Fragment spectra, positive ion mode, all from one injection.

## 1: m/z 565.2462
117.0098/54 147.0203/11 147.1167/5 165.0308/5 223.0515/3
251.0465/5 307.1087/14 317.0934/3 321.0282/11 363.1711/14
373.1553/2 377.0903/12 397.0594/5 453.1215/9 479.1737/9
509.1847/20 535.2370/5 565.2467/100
Mass differences fit C4H8 to 509.1847. Small ions: 147.1167 C11H15+. Ranked ion formulas (unconfirmed): C29H43O7P2+ (score 0.15, explains 100%). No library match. It comes off at 2279 s.

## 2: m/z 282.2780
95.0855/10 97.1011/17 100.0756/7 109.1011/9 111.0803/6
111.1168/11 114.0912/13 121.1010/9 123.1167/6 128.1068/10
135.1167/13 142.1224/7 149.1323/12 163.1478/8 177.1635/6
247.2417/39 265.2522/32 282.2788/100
A weak lead: FA 18:1 amide, C18H35NO, [M+H]+. It comes off at 2314 s.
Peak formulas, by exact mass: 95.0855 C7H11+; 97.1011 C7H13+; 100.0756 C5H10NO+; 109.1011 C8H13+; 111.0803 C7H11O+; 111.1168 C8H15+; 114.0912 C6H12NO+; 121.1010 C9H13+; 123.1167 C9H15+; 128.1068 C7H14NO+; 135.1167 C10H15+; 142.1224 C8H16NO+; 149.1323 C11H17+; 247.2417 C18H31+ (H2O + NH3 lost); 265.2522 C18H33O+ (NH3 lost); 282.2788 precursor

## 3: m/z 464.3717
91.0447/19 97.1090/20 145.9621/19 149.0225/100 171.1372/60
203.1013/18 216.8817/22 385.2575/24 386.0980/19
C28H50NO4+; most likely C28H46O4 as [M+NH4]+. No structure assigned. Likely class: Benzene and substituted derivatives. It comes off at 2226 s.
Chance of each structure for C28H46O4 [M+NH4]+: Didecyl phthalate, CCCCCCCCCCOC(=O)c1ccccc1C(=O)OCCCCCCCCCC (30%); not listed (70%)
Peak formulas, by exact mass: 149.0225 C8H5O3+; 171.1372 C10H19O2+

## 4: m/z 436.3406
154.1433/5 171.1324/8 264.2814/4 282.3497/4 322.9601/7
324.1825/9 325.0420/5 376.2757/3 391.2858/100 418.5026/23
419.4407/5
Ion formula probably C26H46NO4+. A better scan would help confirm this. It comes off at 2309 s.

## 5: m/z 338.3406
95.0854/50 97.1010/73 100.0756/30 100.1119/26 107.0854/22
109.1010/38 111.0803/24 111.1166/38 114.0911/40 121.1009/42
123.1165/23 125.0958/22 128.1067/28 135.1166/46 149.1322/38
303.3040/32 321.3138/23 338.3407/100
C22H44NO+; most likely C22H43NO as [M+H]+. No structure assigned. Likely class: Fatty Acyls. It comes off at 2262 s.
Peak formulas, by exact mass: 95.0854 C7H11+; 97.1010 C7H13+; 100.0756 C5H10NO+; 100.1119 C6H14N+; 107.0854 C8H11+; 109.1010 C8H13+; 111.0803 C7H11O+; 111.1166 C8H15+; 114.0911 C6H12NO+; 121.1009 C9H13+; 123.1165 C9H15+; 125.0958 C8H13O+; 128.1067 C7H14NO+; 135.1166 C10H15+; 149.1322 C11H17+; 303.3040 C22H39+ (H2O + NH3 lost); 321.3138 C22H41O+ (NH3 lost); 338.3407 precursor

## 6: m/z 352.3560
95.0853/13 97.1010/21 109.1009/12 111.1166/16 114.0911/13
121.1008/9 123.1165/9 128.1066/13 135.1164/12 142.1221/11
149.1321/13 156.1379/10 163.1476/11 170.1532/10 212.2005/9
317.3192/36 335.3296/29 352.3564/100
A weak lead: FA 23:1 amide, C23H45NO, [M+H]+. It comes off at 2248 s.
Peak formulas, by exact mass: 95.0853 C7H11+; 97.1010 C7H13+; 109.1009 C8H13+; 111.1166 C8H15+; 114.0911 C6H12NO+; 121.1008 C9H13+; 123.1165 C9H15+; 128.1066 C7H14NO+; 135.1164 C10H15+; 142.1221 C8H16NO+; 149.1321 C11H17+; 156.1379 C9H18NO+; 163.1476 C12H19+; 170.1532 C10H20NO+; 212.2005 C13H26NO+; 317.3192 C23H41+ (H2O + NH3 lost); 335.3296 C23H43O+ (NH3 lost); 352.3564 precursor

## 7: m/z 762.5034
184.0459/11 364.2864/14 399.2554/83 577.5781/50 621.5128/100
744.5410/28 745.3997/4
A weak lead: PE O-38:7;O2, C43H74NO9P, [M+H-H2O]+. It comes off at 2336 s.
Peak formulas, by exact mass: 399.2554 C28H33NO+•

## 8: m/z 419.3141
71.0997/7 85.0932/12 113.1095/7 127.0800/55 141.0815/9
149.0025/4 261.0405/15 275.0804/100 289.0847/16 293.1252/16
Ion formula probably C26H43O4+. Another ion of the same compound would help confirm this. Some main peaks are unassigned, so the spectrum may be mixed. It comes off at 2227 s.

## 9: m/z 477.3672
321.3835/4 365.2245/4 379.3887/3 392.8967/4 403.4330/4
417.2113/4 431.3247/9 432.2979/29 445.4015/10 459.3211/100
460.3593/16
Ion formula probably C28H49N2O4+. A better scan would help confirm this. It comes off at 2327 s.

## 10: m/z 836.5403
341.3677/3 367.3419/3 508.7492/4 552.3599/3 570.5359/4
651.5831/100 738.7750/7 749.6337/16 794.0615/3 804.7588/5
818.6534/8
C46H79NO10P+; most likely C46H78NO10P as [M+H]+. No structure assigned. Likely class: Glycerophospholipids. A better scan would help confirm this. It comes off at 2278 s.

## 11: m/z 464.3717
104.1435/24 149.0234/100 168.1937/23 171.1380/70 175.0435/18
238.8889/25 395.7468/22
C28H50NO4+; most likely C28H46O4 as [M+NH4]+. No structure assigned. Likely class: Benzene and substituted derivatives. It comes off at 2292 s.
Chance of each structure for C28H46O4 [M+NH4]+: Didecyl phthalate, CCCCCCCCCCOC(=O)c1ccccc1C(=O)OCCCCCCCCCC (30%); not listed (70%)
Peak formulas, by exact mass: 149.0234 C8H5O3+; 171.1380 C10H19O2+

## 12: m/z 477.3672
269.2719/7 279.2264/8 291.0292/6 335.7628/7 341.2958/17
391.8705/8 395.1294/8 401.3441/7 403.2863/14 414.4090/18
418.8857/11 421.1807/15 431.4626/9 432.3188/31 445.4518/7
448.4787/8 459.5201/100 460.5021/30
Ion formula probably C28H49N2O4+. A better scan would help confirm this. It comes off at 2259 s.

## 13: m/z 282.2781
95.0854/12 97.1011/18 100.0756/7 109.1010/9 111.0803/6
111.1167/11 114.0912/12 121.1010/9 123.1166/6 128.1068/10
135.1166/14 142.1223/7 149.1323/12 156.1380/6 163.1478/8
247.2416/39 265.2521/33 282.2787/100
A weak lead: FA 18:1 amide, C18H35NO, [M+H]+. It comes off at 2250 s.
Peak formulas, by exact mass: 95.0854 C7H11+; 97.1011 C7H13+; 100.0756 C5H10NO+; 109.1010 C8H13+; 111.0803 C7H11O+; 111.1167 C8H15+; 114.0912 C6H12NO+; 121.1010 C9H13+; 123.1166 C9H15+; 128.1068 C7H14NO+; 135.1166 C10H15+; 142.1223 C8H16NO+; 149.1323 C11H17+; 156.1380 C9H18NO+; 247.2416 C18H31+ (H2O + NH3 lost); 265.2521 C18H33O+ (NH3 lost); 282.2787 precursor

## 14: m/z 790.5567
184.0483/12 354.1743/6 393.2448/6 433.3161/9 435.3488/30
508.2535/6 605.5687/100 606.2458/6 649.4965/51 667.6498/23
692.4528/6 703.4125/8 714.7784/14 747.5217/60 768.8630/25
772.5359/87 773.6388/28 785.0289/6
Ion formula C42H81NO10P+; adduct and structure open. A better scan would help confirm this. It comes off at 2296 s.

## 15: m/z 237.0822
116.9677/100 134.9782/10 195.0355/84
Likely calcium adduct ion: CaC8H21O3S+. It comes off at 2301 s.

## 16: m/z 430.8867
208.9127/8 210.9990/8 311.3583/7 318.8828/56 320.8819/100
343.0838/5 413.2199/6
Reads as inorganic or metal-containing ion. A better scan would help confirm this. It comes off at 2237 s.

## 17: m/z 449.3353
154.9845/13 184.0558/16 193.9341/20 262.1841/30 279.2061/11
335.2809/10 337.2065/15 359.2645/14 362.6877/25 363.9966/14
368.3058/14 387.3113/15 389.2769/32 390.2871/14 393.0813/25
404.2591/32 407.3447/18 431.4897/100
Ion formula probably C26H45N2O4+. A better scan would help confirm this. It comes off at 2304 s.

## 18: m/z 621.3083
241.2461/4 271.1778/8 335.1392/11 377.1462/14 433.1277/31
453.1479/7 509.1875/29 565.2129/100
Ion formula C33H51O7P2+; adduct and structure open. A better scan would help confirm this. It comes off at 2307 s.

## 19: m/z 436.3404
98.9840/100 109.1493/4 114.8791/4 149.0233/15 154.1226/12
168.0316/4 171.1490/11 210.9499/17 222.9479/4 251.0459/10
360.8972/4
Ion formula probably C26H46NO4+. A better scan would help confirm this. Some main peaks are unassigned, so the spectrum may be mixed. It comes off at 2244 s.

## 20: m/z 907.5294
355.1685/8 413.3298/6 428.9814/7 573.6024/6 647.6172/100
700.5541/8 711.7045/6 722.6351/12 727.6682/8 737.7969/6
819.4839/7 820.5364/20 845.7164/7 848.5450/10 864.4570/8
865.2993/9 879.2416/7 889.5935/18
Ion formula probably C49H80O13P+. A better scan would help confirm this. It comes off at 2324 s.

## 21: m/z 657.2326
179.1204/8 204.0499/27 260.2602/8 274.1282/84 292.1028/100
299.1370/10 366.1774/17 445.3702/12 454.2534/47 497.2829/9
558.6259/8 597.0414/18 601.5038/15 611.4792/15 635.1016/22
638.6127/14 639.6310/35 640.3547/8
Ion formula probably C25H41N2O18+. Likely class: Organooxygen compounds. A better scan would help confirm this. It comes off at 2303 s.
Chance of each structure for C25H42N2O19 [M+H-H2O]+: 6'-SLN, CC(=O)NC1C(O)OC(CO)C(OC2OC(COC3(C(=O)O)CC(O)C(NC(C)=O)C(C(O)C(O)CO)O3)C(O)C(O)C2O)C1O (6%); beta-Galp-(1->3)-[beta-Neup5Ac-(2->6)]-GalpNAc, CC(=O)NC1C(O)CC(OCC2OC(O)C(NC(C)=O)C(OC3OC(CO)C(O)C(O)C3O)C2O)(C(=O)O)OC1C(O)C(O)CO (5%); not listed (89%)
Peak formulas, by exact mass: 204.0499 C7H10NO6+; 274.1282 C12H20NO6+; 292.1028 C11H18NO8+; 299.1370 C14H21NO6+•; 366.1774 C18H26N2O6+•

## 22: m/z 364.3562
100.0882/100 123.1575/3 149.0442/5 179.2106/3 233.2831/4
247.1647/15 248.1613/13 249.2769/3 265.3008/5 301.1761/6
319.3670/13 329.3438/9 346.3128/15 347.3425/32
Ion formula probably C24H46NO+. A better scan would help confirm this. It comes off at 2313 s.

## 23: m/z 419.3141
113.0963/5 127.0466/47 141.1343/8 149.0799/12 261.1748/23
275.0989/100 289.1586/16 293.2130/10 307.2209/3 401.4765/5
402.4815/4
Ion formula C26H43O4+; adduct and structure open. A better scan would help confirm this. Some main peaks are unassigned, so the spectrum may be mixed. It comes off at 2292 s.

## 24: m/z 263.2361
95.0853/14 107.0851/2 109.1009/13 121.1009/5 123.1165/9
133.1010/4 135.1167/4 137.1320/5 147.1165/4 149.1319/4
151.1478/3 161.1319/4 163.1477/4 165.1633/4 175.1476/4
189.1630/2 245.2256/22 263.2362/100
Ion formula C18H31O+; adduct and structure open. Likely class: Fatty Acyls. It comes off at 2240 s.
Peak formulas, by exact mass: 95.0853 C7H11+; 107.0851 C8H11+; 109.1009 C8H13+; 121.1009 C9H13+; 123.1165 C9H15+; 133.1010 C10H13+; 135.1167 C10H15+; 137.1320 C10H17+; 147.1165 C11H15+; 149.1319 C11H17+; 151.1478 C11H19+; 161.1319 C12H17+; 163.1477 C12H19+; 165.1633 C12H21+ (C6H10O lost); 175.1476 C13H19+ (C5H12O lost); 189.1630 C14H21+ (C4H10O lost); 245.2256 C18H29+ (H2O lost); 263.2362 precursor

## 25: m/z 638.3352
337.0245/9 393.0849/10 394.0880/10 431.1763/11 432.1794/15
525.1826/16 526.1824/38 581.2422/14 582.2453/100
Ion formula probably C33H54NO7P2+. Another ion of the same compound would help confirm this. Some main peaks are unassigned, so the spectrum may be mixed. It comes off at 2245 s.

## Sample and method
Sample origin: Mus musculus
Mass spectrometer: LTQ Orbitrap Velos
Preparation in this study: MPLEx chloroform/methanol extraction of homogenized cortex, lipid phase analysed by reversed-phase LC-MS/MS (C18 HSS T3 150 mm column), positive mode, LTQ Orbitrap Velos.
Extract: MPLEx chloroform/methanol, lipid phase
Strain: C57BL/6J
Material: brain cortex
Time: 6 days
Treatment: West Nile virus E218A mutant
Method: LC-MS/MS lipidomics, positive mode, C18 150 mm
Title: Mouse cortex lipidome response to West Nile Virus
